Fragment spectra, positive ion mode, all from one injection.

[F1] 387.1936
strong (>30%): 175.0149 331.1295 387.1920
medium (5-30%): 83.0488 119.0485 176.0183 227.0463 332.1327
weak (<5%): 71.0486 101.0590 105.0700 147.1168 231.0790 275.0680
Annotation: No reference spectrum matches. No confident formula. Neutral losses: C4H8 to 331.1295. Small ions: 83.0488 C5H7O+. RT = 9.4 min

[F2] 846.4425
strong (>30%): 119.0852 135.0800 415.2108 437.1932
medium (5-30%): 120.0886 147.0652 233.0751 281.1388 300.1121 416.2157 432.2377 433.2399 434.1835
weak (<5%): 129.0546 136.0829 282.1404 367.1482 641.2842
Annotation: Best ion formula, uncertain: C48H64NO12+. Another ion of the same compound would help confirm this. (p = 0.77). RT = 9.7 min.
Assigned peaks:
437.1932: C26H29O6+
432.2377: C24H34NO6+
415.2108: C24H31O6+
281.1388: C15H21O5+
147.0652: C6H11O4+
135.0800: C9H11O+
119.0852: C9H11+

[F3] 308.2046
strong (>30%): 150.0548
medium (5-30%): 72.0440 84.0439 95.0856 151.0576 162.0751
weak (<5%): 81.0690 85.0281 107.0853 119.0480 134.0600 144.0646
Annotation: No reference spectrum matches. No confident formula. Small ions: 95.0856 C7H11+, 84.0439 C4H6NO+, 72.0440 C3H6NO+. RT = 9.8 min

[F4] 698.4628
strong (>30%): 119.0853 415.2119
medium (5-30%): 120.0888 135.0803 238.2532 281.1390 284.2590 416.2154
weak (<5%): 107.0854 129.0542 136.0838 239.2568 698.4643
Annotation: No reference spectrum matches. No confident formula. Small ions: 135.0803 C9H11O+, 119.0853 C9H11+. RT = 9.8 min

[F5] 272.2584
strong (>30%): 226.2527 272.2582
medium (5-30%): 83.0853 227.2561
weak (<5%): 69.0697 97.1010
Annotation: [M+H]+ of C16H33NO2; a weak lead is 2-aminohexadecanoic acid, CCCCCCCCCCCCCCC(N)C(=O)O or something close to it. Likely class: Carboxylic acids and derivatives. (p = 0.53). RT = 10.0 min.
Assigned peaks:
272.2582: precursor
226.2527: C15H32N+ (CH2O2 lost)
83.0853: C6H11+
Structure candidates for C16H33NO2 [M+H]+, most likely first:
2-aminohexadecanoic acid, CCCCCCCCCCCCCCC(N)C(=O)O: 53%
not listed: 47%

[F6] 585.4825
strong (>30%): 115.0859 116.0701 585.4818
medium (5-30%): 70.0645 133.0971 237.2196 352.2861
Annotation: Best ion formula, uncertain: C33H65N2O6+. Likely class: Carboxylic acids and derivatives. (p = 0.73). RT = 15.3 min.
Assigned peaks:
585.4818: precursor
237.2196: C16H29O+
133.0971: C5H13N2O2+
116.0701: C5H10NO2+
115.0859: C5H11N2O+
70.0645: C4H8N+

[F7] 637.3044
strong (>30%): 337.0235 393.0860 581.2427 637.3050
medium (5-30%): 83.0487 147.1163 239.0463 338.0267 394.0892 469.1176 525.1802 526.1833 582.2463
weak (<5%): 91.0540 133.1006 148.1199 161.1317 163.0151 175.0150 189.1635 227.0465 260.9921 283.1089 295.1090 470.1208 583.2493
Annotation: Best ion formula, uncertain: C33H51O8P2+. (p = 0.58). RT = 15.3 min.
Assigned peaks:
637.3050: precursor
581.2427: C29H43O8P2+ (C4H8 lost)
525.1802: C25H35O8P2+
469.1176: C21H27O8P2+
393.0860: C15H23O8P2+
295.1090: C15H20O4P+
239.0463: C11H12O4P+
163.0151: C5H8O4P+
147.1163: C11H15+
83.0487: C5H7O+
Structure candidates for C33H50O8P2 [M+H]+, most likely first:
CC(C)(C)c1ccc(OP2(=O)OCC3(CO2)COP(=O)(Oc2ccc(C(C)(C)C)cc2C(C)(C)C)OC3)c(C(C)(C)C)c1: 47%
not listed: 53%

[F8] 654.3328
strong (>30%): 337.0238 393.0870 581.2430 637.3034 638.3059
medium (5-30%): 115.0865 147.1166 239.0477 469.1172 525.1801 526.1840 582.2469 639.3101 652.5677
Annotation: Best ion formula, uncertain: C33H54NO8P2+. A better scan would help confirm this. (p = 0.73). RT = 15.4 min.
Assigned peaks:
637.3034: C33H51O8P2+ (NH3 lost)
581.2430: C29H43O8P2+ (C4H11N lost)
525.1801: C25H35O8P2+
469.1172: C21H27O8P2+
393.0870: C18H21NO5P2+•
147.1166: C11H15+

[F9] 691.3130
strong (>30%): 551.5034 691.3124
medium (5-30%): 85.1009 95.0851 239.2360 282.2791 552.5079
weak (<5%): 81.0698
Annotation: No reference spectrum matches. No confident formula. Small ions: 95.0851 C7H11+, 85.1009 C6H13+, 81.0698 C6H9+. RT = 15.9 min

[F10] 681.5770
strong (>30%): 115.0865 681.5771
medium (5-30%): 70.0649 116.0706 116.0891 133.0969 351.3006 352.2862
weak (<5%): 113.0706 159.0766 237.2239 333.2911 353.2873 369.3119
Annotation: [M+H]+ of C40H76N2O6; a weak lead is CCCCCCCCCCCCCC(CC(=O)NC(CCCN)C(=O)O)OC(=O)CC(O)CCCCCCCC1CC1CCCCCC or something close to it. Likely class: Carboxylic acids and derivatives. (p = 0.53). RT = 16.2 min.
Assigned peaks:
681.5771: precursor
352.2862: C24H36N2+•
351.3006: C21H39N2O2+
159.0766: C6H11N2O3+
133.0969: C5H13N2O2+
116.0706: C5H10NO2+
115.0865: C5H11N2O+
70.0649: C4H8N+
Structure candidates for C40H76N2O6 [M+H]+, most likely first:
CCCCCCCCCCCCCC(CC(=O)NC(CCCN)C(=O)O)OC(=O)C(O)CCCCCCCCC1CC1CCCCCC: 30%
CCCCCCCCCCCCCC(CC(=O)NC(CCCN)C(=O)O)OC(=O)CC(O)CCCCCCCC1CC1CCCCCC: 30%
not listed: 40%

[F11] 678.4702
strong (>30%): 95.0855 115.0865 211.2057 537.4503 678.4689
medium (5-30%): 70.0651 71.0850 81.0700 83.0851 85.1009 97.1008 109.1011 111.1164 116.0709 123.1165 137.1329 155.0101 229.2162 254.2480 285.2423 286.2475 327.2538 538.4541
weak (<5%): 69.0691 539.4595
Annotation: [M+H]+ of C35H68NO9P; a weak lead is CCCCCCCCCCCCCC(=O)NCCOP(=O)(O)OCC(COC(=O)CCCCCCC)OC(=O)CCCCCCC or something close to it. Likely class: Glycerophospholipids. (p = 0.51). RT = 16.7 min.
Assigned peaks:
678.4689: precursor
537.4503: C33H61O5+
327.2538: C22H33NO+•
285.2423: C17H33O3+
254.2480: C16H32NO+
229.2162: C14H29O2+
211.2057: C14H27O+
155.0101: C3H8O5P+
137.1329: C10H17+
123.1165: C9H15+
116.0709: C5H10NO2+
111.1164: C8H15+
109.1011: C8H13+
97.1008: C7H13+
95.0855: C7H11+
85.1009: C6H13+
83.0851: C6H11+
81.0700: C6H9+
71.0850: C5H11+
70.0651: C4H8N+
69.0691: C5H9+

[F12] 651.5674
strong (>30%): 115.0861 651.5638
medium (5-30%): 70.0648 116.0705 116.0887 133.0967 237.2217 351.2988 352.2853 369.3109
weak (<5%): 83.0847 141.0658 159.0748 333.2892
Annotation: [M+H]+ of C39H74N2O5; a weak lead is CCCCCCCCC=CCCCCCCCCCCCC(=O)OC(CCCCC)CCCCCC(=O)NC(CCCN)C(=O)O or something close to it. Likely class: Carboxylic acids and derivatives. (p = 0.52). RT = 16.9 min.
Assigned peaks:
651.5638: precursor
369.3109: C21H41N2O3+
352.2853: C24H36N2+•
351.2988: C21H39N2O2+
333.2892: C21H37N2O+
133.0967: C5H13N2O2+
116.0705: C5H10NO2+
115.0861: C5H11N2O+
70.0648: C4H8N+

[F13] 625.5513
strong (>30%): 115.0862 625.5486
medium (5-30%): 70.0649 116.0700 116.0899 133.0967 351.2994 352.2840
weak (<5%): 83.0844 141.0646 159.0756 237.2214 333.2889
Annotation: C37H73N2O5+; most likely C37H72N2O5 as [M+H]+. No structure assigned. Likely class: Carboxylic acids and derivatives. (p = 0.98). RT = 17.0 min.
Assigned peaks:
625.5486: precursor
352.2840: C21H38NO3+
351.2994: C21H39N2O2+
333.2889: C21H37N2O+
237.2214: C16H29O+
159.0756: C6H11N2O3+
133.0967: C5H13N2O2+
116.0700: C5H10NO2+
115.0862: C5H11N2O+
70.0649: C4H8N+
Structure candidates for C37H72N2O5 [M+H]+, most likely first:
CCCCCCCCCCCCCCCC(=O)OC(CCCCCCCCCCCCC)CC(=O)NC(CCCN)C(=O)O: 20%
CCCCCCCCCCCCCCCC(=O)OC(CCCCCCCC)CCCCCCC(=O)NC(CCCN)C(=O)O: 5%
not listed: 75%

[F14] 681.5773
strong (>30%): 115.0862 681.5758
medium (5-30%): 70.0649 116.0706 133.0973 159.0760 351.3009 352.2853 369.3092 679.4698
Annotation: [M+H]+ of C40H76N2O6; a weak lead is CCCCCCCCCCCCCC(CC(=O)NC(CCCN)C(=O)O)OC(=O)CC(O)CCCCCCCC1CC1CCCCCC or something close to it. (p = 0.53). RT = 17.1 min.
Assigned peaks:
681.5758: precursor
369.3092: C21H41N2O3+
352.2853: C24H36N2+•
351.3009: C21H39N2O2+
159.0760: C6H11N2O3+
133.0973: C5H13N2O2+
116.0706: C5H10NO2+
115.0862: C5H11N2O+
70.0649: C4H8N+
Structure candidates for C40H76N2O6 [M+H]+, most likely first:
CCCCCCCCCCCCCC(CC(=O)NC(CCCN)C(=O)O)OC(=O)C(O)CCCCCCCCC1CC1CCCCCC: 30%
CCCCCCCCCCCCCC(CC(=O)NC(CCCN)C(=O)O)OC(=O)CC(O)CCCCCCCC1CC1CCCCCC: 30%
not listed: 40%

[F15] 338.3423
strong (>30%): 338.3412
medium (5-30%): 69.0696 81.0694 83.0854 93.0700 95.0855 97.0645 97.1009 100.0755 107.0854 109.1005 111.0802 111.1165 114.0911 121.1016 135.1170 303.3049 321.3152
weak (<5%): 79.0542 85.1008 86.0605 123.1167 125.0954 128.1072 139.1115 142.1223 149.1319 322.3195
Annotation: C22H44NO+; most likely C22H43NO as [M+H]+. No structure assigned. Likely class: Fatty Acyls. (p = 0.96). RT = 17.3 min.
Assigned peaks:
338.3412: precursor
321.3152: C22H41O+ (NH3 lost)
303.3049: C22H39+ (H2O + NH3 lost)
149.1319: C11H17+
142.1223: C8H16NO+
139.1115: C9H15O+
135.1170: C10H15+
128.1072: C7H14NO+
125.0954: C8H13O+
123.1167: C9H15+
121.1016: C9H13+
114.0911: C6H12NO+
111.1165: C8H15+
111.0802: C7H11O+
109.1005: C8H13+
107.0854: C8H11+
100.0755: C5H10NO+
97.1009: C7H13+
97.0645: C6H9O+
95.0855: C7H11+
93.0700: C7H9+
86.0605: C4H8NO+
85.1008: C6H13+
83.0854: C6H11+
81.0694: C6H9+
79.0542: C6H7+
69.0696: C5H9+

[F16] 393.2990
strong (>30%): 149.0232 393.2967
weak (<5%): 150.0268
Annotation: C22H42NaO4+; most likely C22H42O4 as [M+Na]+. No structure assigned. RT = 17.4 min

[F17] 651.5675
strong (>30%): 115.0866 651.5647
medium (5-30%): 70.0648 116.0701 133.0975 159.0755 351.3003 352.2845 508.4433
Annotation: [M+H]+ of C39H74N2O5; a weak lead is CCCCCCCCC=CCCCCCCCCCCCC(=O)OC(CCCCC)CCCCCC(=O)NC(CCCN)C(=O)O or something close to it. Likely class: Carboxylic acids and derivatives. (p = 0.52). RT = 17.6 min.
Assigned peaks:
651.5647: precursor
352.2845: C21H38NO3+
351.3003: C21H39N2O2+
159.0755: C6H11N2O3+
133.0975: C5H13N2O2+
116.0701: C5H10NO2+
115.0866: C5H11N2O+
70.0648: C4H8N+

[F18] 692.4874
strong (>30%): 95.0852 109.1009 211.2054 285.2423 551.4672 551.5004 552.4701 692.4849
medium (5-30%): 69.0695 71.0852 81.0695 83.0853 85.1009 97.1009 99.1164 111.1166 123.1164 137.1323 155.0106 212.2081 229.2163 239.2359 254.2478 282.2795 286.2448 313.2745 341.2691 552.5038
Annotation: [M+H]+ of C36H70NO9P; a weak lead is CCCCCCCCCCCCCC(=O)NCCOP(=O)(O)OCC(COC(=O)CCCCCCCCCCCC)OC(=O)CCC or something close to it. Likely class: Glycerophospholipids. (p = 0.52). RT = 17.7 min.
Assigned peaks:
692.4849: precursor
551.5004: C35H67O4+
551.4672: C34H63O5+
341.2691: C20H37O4+
285.2423: C17H33O3+
282.2795: C18H36NO+
254.2478: C16H32NO+
239.2359: C16H31O+
229.2163: C14H29O2+
211.2054: C14H27O+
155.0106: C3H8O5P+
137.1323: C10H17+
123.1164: C9H15+
111.1166: C8H15+
109.1009: C8H13+
99.1164: C7H15+
97.1009: C7H13+
95.0852: C7H11+
85.1009: C6H13+
83.0853: C6H11+
81.0695: C6H9+
71.0852: C5H11+
69.0695: C5H9+

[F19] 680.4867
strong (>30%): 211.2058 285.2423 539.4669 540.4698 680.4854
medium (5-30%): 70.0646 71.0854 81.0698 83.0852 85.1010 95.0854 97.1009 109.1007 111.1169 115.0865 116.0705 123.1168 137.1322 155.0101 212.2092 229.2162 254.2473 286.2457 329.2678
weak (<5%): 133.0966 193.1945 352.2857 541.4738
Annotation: Tentatively the lipid PE 30:0;O (C35H70NO9P, [M+H]+). (p = 0.93). RT = 17.9 min.
Assigned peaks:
680.4854: precursor
539.4669: C33H63O5+
329.2678: C19H37O4+
285.2423: C17H33O3+
254.2473: C16H32NO+
229.2162: C14H29O2+
211.2058: C14H27O+
193.1945: C14H25+
155.0101: C3H8O5P+
137.1322: C10H17+
123.1168: C9H15+
116.0705: C5H10NO2+
111.1169: C8H15+
109.1007: C8H13+
97.1009: C7H13+
95.0854: C7H11+
85.1010: C6H13+
83.0852: C6H11+
81.0698: C6H9+
71.0854: C5H11+
70.0646: C4H8N+

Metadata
Sample origin: Burkholderia
Mass spectrometer: impact
Preparation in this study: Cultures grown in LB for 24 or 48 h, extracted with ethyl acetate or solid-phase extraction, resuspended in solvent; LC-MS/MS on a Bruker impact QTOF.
Extract: ethyl acetate
Time: 48 h
Strain: Burkholderia thailandensis E264
Medium: LB
Title: Burkholderia trimethoprim LB
Keywords: Burkholderia, Trimethoprim
